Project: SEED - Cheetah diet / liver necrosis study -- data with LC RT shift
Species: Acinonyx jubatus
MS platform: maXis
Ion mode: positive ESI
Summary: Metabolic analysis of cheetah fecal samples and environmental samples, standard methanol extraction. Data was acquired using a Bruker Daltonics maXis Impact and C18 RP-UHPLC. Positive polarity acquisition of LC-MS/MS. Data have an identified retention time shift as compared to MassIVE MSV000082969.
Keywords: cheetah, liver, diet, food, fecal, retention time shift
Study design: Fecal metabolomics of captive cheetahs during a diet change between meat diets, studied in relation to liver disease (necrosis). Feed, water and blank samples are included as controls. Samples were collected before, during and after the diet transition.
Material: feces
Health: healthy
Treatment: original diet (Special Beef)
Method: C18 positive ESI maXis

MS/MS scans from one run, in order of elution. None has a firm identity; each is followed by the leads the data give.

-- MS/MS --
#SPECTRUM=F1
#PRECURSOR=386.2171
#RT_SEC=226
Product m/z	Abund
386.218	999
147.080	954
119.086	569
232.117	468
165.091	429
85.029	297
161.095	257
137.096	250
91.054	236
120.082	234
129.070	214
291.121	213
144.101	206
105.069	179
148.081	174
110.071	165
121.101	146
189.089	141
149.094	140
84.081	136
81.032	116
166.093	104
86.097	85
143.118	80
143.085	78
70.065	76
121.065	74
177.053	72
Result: Ion C19H32NO7+, likely [M+H]+ of C19H31NO7; structure open.
Peak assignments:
  386.218 precursor
  291.121 C16H19O5+ (C3H13NO2 lost)
  232.117 C10H18NO5+ (C9H14O2 lost)
  177.053 C10H9O3+
  165.091 C10H13O2+
  161.095 C11H13O+
  147.080 C10H11O+
  144.101 C7H14NO2+
  143.085 C11H11+
  137.096 C9H13O+
  129.070 C10H9+
  121.101 C9H13+
  121.065 C8H9O+
  120.082 C8H10N+
  119.086 C9H11+
  105.069 C8H9+
  91.054 C7H7+
  86.097 C5H12N+
  85.029 C4H5O2+
  84.081 C5H10N+
  81.032 C5H5O+
  70.065 C4H8N+

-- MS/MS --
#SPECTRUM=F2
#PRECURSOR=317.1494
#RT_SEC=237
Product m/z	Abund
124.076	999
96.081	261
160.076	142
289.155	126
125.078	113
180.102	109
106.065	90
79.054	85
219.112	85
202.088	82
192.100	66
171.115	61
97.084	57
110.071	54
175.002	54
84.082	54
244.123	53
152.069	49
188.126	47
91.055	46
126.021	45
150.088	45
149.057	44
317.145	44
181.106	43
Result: Ion C17H21N2O4+, likely [M+H]+ of C17H20N2O4; structure open. Likely class: Carboxylic acids and derivatives.
Peak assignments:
  289.155 C16H21N2O3+ (CO lost)
  219.112 C12H15N2O2+ (C5H6O2 lost)
  202.088 C12H12NO2+ (C5H9NO2 lost)
  180.102 C10H14NO2+ (C7H7NO2 lost)
  171.115 C13H15+ (C4H6N2O4 lost)
  160.076 C10H10NO+ (C7H11NO3 lost)
  152.069 C8H10NO2+ (C9H11NO2 lost)
  149.057 C4H9N2O4+ (C13H12 lost)
  124.076 C7H10NO+ (C10H11NO3 lost)
  106.065 C7H8N+
  96.081 C6H10N+
  91.055 C7H7+
  84.082 C5H10N+
  79.054 C6H7+

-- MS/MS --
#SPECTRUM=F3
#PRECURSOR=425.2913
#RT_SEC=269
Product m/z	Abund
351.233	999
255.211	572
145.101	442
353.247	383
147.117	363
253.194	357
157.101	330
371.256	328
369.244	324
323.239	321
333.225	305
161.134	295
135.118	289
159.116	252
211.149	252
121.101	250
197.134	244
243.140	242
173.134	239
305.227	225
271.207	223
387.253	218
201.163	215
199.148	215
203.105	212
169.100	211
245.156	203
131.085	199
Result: Ion C24H41O6+, likely [M+H]+ of C24H40O6; structure open. Likely class: Steroids and steroid derivatives. This scan alone may not settle the call.
Peak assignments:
  371.256 C24H35O3+ (3 H2O lost)
  353.247 C24H33O2+ (H8O4 lost)
  333.225 C17H33O6+ (C7H8 lost)
  323.239 C23H31O+ (CH10O5 lost)
  305.227 C23H29+ (CH12O6 lost)
  211.149 C16H19+
  203.105 C13H15O2+
  201.163 C15H21+
  199.148 C15H19+
  197.134 C15H17+
  173.134 C13H17+
  169.100 C13H13+
  161.134 C12H17+
  159.116 C12H15+
  157.101 C12H13+
  147.117 C11H15+
  145.101 C11H13+
  135.118 C10H15+
  131.085 C10H11+
  121.101 C9H13+
Candidates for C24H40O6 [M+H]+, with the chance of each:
  CC(CCC(=O)O)C1CCC2C3C(O)C(O)C4CC(O)CCC4(C)C3CC(O)C12C 14%
  CC(CCC(=O)O)C1(O)CCC2C3C(O)CC4CC(O)CCC4(C)C3CC(O)C21C 10%
  CC(CCC(=O)O)C1C(O)CC2C3C(O)CC4CC(O)CCC4(C)C3CC(O)C21C 7%
  1beta-Hydroxycholic acid, CC(CCC(=O)O)C1CCC2C3C(O)CC4CC(O)CC(O)C4(C)C3CC(O)C12C 6%
  not listed 63%

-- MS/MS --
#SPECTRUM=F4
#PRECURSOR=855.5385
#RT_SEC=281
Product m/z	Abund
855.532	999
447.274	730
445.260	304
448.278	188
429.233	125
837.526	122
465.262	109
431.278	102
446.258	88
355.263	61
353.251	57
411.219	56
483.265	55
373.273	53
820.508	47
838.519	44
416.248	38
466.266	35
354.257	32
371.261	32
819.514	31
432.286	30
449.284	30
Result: Best ion formula, uncertain: C48H80KO10+. This ion alone may not settle the call.
Peak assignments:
  855.532 precursor
  837.526 C48H78KO9+ (H2O lost)
  819.514 C48H76KO8+ (2 H2O lost)
  483.265 C25H39O9+
  429.233 C25H33O6+
  373.273 C24H37O3+

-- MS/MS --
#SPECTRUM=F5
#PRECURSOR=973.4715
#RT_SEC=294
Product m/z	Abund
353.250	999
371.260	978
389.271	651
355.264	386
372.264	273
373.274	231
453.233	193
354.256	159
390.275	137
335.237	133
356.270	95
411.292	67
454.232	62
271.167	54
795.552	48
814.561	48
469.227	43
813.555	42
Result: Best ion formula, uncertain: C47H73O21+. This ion alone may not settle the call.
Peak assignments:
  389.271 C24H37O4+
  373.274 C24H37O3+
  371.260 C24H35O3+
  355.264 C24H35O2+
  353.250 C24H33O2+
  335.237 C24H31O+
  271.167 C18H23O2+

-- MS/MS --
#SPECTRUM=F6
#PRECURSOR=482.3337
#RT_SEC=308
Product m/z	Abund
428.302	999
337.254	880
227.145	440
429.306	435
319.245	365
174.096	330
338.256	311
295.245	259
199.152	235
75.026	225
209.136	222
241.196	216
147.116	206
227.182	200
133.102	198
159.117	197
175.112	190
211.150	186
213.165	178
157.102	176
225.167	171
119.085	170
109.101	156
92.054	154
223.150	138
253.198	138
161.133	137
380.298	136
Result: [M+H]+ of C27H47NO4S; best candidate, uncertain: CSCCNC(=O)CCC(C)C1CCC2C3C(O)CC4CC(O)CCC4(C)C3CC(O)C12C. Likely class: Steroids and steroid derivatives.
Peak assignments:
  428.302 C27H42NOS+ (3 H2O lost)
  295.245 C19H35S+ (C8H13NO4 lost)
  225.167 C14H25S+
  209.136 C13H21S+
  199.152 C12H23S+
  175.112 C12H15O+
  174.096 C8H16NOS+
  161.133 C12H17+
  159.117 C12H15+
  157.102 C12H13+
  147.116 C11H15+
  133.102 C10H13+
  119.085 C9H11+
  109.101 C8H13+
  92.054 C3H10NS+
  75.026 C3H7S+
Candidates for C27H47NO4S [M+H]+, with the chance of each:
  CSCCNC(=O)CCC(C)C1CCC2C3C(O)CC4CC(O)CCC4(C)C3CC(O)C12C 51%
  CSCCNC(=O)CCC(C)C1CCC2C3C(O)C(O)C4CC(O)CCC4(C)C3CCC12C 9%
  not listed 40%

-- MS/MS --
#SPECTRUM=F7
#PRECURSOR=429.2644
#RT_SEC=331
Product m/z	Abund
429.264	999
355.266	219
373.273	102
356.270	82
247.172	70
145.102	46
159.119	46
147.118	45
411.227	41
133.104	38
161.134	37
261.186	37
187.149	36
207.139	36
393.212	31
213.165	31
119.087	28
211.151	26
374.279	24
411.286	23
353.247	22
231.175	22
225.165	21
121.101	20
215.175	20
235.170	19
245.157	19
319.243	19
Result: [M+Na]+ of C24H38O5; a weak lead is 3-Dehydrocholic acid, CC(CCC(=O)O)C1CCC2C3C(O)CC4CC(=O)CCC4(C)C3CC(O)C12C or something close to it.
Peak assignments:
  429.264 precursor
  247.172 C16H23O2+ (C8H15NaO3 lost)
  245.157 C16H21O2+ (C8H17NaO3 lost)
  225.165 C17H21+
  213.165 C16H21+
  211.151 C16H19+
  207.139 C13H19O2+
  187.149 C14H19+
  161.134 C12H17+
  147.118 C11H15+
  145.102 C11H13+
  121.101 C9H13+
  119.087 C9H11+
Candidates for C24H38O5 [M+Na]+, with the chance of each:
  3-Dehydrocholic acid, CC(CCC(=O)O)C1CCC2C3C(O)CC4CC(=O)CCC4(C)C3CC(O)C12C 31%
  not listed 69%

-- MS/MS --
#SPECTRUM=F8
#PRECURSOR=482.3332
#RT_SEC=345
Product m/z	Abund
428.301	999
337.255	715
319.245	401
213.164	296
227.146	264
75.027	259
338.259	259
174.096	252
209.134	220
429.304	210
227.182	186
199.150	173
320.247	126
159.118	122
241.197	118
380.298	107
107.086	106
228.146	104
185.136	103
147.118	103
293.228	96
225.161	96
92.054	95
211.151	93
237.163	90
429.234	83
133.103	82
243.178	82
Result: [M+H]+ of C27H47NO4S; best candidate, uncertain: CSCCNC(=O)CCC(C)C1CCC2C3C(O)CC4CC(O)CCC4(C)C3CC(O)C12C. Likely class: Steroids and steroid derivatives.
Peak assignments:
  428.301 C27H42NOS+ (3 H2O lost)
  293.228 C19H33S+ (C8H15NO4 lost)
  243.178 C14H27OS+
  237.163 C18H21+
  213.164 C16H21+
  185.136 C11H21S+
  174.096 C8H16NOS+
  159.118 C12H15+
  147.118 C11H15+
  107.086 C8H11+
  92.054 C3H10NS+
  75.027 C3H7S+
Candidates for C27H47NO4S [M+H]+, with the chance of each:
  CSCCNC(=O)CCC(C)C1CCC2C3C(O)CC4CC(O)CCC4(C)C3CC(O)C12C 52%
  CSCCNC(=O)CCC(C)C1CCC2C3C(O)C(O)C4CC(O)CCC4(C)C3CCC12C 9%
  not listed 39%
